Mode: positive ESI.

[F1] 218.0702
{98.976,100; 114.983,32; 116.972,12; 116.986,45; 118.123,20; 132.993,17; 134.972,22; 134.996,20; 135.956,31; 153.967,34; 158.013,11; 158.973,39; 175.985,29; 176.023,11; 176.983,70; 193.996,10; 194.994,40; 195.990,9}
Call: Unknown. The spectrum may be mixed. Observed at 161 s. Energy setting: 30.

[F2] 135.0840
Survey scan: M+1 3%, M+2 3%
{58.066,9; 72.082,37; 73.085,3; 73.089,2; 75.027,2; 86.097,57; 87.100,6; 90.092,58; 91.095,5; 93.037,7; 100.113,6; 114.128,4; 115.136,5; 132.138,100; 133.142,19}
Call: Low-mass fragments fit 72.082 C4H10N+. Observed at 164 s. Energy setting: 30.

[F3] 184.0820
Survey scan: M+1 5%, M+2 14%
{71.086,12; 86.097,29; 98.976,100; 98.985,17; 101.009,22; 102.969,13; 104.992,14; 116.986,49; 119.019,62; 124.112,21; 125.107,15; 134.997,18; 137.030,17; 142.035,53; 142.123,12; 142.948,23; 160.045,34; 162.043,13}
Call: Neutral losses: C3H6 to 142.035. Observed at 160 s. Energy setting: 30.

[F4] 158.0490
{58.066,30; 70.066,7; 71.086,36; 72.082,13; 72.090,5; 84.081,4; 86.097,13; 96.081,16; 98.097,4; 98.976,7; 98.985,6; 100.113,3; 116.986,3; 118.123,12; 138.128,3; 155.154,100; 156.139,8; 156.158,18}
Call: No confident match or formula. The spectrum may be mixed. Observed at 159 s. Energy setting: 30.

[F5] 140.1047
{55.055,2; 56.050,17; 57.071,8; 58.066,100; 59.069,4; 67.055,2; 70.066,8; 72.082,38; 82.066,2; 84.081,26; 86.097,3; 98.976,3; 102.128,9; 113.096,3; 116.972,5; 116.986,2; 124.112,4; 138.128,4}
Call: Best ion formula, uncertain: C6H15NNaO+. The spectrum may be mixed. Observed at 164 s. Energy setting: 30.
Possible structures for C6H15NO [M+Na]+ (probability): N,N-Diethylethanolamine, CCN(CC)CCO: 15% | not listed: 85%

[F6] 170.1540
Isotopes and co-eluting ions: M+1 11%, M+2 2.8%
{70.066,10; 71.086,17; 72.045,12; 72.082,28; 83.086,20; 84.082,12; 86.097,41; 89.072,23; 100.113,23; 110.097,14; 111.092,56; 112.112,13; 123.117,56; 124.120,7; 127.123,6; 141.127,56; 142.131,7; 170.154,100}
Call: Likely formula C10H19NO ([M+H]+, ion C10H20NO+). Observed at 158 s. Energy setting: 30.

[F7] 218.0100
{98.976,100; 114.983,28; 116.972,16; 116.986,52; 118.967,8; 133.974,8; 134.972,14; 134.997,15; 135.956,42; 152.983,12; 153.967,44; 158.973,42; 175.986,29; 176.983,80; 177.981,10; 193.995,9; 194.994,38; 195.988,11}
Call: Reads as inorganic or metal-containing ion. The spectrum may be mixed. Observed at 164 s. Energy setting: 30.

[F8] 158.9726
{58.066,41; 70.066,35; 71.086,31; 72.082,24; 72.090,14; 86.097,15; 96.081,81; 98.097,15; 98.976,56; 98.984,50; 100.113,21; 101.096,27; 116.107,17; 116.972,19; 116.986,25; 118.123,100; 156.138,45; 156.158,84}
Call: Not annotated. The spectrum may be mixed. Observed at 164 s. Energy setting: 30.

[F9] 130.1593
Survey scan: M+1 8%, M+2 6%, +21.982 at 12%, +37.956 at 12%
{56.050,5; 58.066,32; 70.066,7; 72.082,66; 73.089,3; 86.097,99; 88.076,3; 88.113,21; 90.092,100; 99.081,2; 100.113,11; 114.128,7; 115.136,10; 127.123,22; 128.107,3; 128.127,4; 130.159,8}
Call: Ion formula C8H20N+; adduct and structure open. Observed at 159 s. Energy setting: 30.
Possible structures for C8H20N [M]+ (probability): diethyl-methyl-propylazanium, CCC[N+](C)(CC)CC: 6% | Tetraethylammonium, CC[N+](CC)(CC)CC: 4% | not listed: 90%

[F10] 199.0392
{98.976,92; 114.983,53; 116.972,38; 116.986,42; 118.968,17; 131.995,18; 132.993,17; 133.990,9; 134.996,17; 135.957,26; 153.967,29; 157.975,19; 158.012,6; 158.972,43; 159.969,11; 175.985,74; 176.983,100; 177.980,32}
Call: Reads as inorganic or metal-containing ion. The spectrum may be mixed. Observed at 160 s. Energy setting: 30.

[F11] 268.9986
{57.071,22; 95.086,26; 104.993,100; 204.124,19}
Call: Probably not a sample metabolite as such: salt cluster ion, C6H9O6Na4+. A better scan would help confirm this. The spectrum may be mixed. Observed at 162 s. Energy setting: 30.

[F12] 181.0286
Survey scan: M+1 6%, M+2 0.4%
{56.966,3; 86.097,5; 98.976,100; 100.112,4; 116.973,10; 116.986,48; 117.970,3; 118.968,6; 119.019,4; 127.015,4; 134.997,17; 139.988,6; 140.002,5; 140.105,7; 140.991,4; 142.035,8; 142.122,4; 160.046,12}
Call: Probably not a sample metabolite as such: calcium adduct ion, CaC6H9N2O2+. Observed at 158 s. Energy setting: 30.

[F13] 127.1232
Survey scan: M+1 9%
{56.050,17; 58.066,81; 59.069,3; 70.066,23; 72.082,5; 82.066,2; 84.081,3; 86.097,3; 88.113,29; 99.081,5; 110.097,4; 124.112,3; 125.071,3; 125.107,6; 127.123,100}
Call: Likely formula C7H14N2 ([M+H]+, ion C7H15N2+). Observed at 164 s. Energy setting: 30.

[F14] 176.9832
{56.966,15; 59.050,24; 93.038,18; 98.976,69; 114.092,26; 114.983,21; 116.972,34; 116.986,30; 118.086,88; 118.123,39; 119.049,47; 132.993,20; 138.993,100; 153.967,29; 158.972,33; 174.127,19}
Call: Neutral losses: H2O to 158.972. The spectrum may be mixed. Observed at 158 s. Energy setting: 30.

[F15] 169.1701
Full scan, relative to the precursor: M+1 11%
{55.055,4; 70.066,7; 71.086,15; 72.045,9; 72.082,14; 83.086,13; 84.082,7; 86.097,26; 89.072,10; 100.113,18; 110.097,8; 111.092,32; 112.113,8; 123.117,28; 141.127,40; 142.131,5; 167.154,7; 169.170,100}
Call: Best ion formula, uncertain: C10H21N2+. Observed at 165 s. Energy setting: 30.

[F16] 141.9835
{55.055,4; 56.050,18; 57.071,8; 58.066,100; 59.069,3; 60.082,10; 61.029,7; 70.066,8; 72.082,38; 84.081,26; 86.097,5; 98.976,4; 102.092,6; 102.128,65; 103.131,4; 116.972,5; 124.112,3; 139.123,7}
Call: Unassigned. The spectrum may be mixed. Observed at 162 s. Energy setting: 30.

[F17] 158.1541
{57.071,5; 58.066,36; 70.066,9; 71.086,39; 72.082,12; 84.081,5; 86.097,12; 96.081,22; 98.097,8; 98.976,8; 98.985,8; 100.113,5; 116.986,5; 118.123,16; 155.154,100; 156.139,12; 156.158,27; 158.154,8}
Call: Likely formula C9H19NO ([M+H]+, ion C9H20NO+). The spectrum may be mixed. Observed at 161 s. Energy setting: 30.

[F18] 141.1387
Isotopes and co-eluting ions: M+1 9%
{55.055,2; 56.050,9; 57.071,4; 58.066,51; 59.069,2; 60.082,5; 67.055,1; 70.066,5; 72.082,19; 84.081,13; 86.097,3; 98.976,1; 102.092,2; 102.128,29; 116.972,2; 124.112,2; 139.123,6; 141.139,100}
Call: Likely formula C8H16N2 ([M+H]+, ion C8H17N2+). Observed at 162 s. Energy setting: 30.

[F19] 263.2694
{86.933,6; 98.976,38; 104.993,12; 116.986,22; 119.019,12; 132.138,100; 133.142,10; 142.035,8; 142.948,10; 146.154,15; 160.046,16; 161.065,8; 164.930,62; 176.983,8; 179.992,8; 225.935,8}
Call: Best ion formula, uncertain: C14H35N2O2+. Much of the strong signal is not assigned to this ion. The spectrum may be mixed. Observed at 158 s. Energy setting: 30.

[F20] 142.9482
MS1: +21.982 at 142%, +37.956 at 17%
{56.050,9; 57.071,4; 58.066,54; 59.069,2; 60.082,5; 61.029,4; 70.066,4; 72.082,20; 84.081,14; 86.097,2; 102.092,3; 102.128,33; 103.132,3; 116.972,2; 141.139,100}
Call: No annotation. Observed at 158 s. Energy setting: 30.

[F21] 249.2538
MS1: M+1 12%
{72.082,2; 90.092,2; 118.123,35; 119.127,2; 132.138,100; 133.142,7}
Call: Low-mass fragments fit 132.138 C7H18NO+, 118.123 C6H16NO+. Observed at 162 s. Energy setting: 30.

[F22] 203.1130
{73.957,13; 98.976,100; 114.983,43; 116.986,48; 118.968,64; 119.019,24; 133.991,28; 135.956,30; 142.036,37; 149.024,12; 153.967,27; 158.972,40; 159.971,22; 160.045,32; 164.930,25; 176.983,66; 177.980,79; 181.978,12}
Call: Not annotated. The spectrum may be mixed. Observed at 162 s. Energy setting: 30.

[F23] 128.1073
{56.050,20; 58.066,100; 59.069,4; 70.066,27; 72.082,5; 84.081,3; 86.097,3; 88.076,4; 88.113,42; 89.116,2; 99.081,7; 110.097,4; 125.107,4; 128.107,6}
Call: Likely formula C7H13NO ([M+H]+, ion C7H14NO+). The spectrum may be mixed. Observed at 164 s. Energy setting: 30.

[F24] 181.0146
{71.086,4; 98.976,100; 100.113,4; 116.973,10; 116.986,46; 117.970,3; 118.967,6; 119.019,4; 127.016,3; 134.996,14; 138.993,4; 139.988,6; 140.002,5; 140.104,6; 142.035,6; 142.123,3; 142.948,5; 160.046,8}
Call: Probably not a sample metabolite as such: calcium adduct ion, CaC5H10O3Na+. The spectrum may be mixed. Observed at 159 s. Energy setting: 30.

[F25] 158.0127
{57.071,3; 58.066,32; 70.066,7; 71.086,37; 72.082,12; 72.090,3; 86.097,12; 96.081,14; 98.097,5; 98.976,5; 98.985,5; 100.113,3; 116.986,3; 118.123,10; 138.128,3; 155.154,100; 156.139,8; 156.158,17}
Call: Not annotated. The spectrum may be mixed. Observed at 159 s. Energy setting: 30.

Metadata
Source: Homo sapiens
Instrument: Thermo Q Exactive Orbitrap
This injection: material: cultured cells; genotype: IFITM3 overexpression; strain: K562; group: K562 Oe-IFITM3; chromatography: Reversed phase; ACQUITY UPLC HSS T3 (150 x 2.1mm,1.8um)
Dataset: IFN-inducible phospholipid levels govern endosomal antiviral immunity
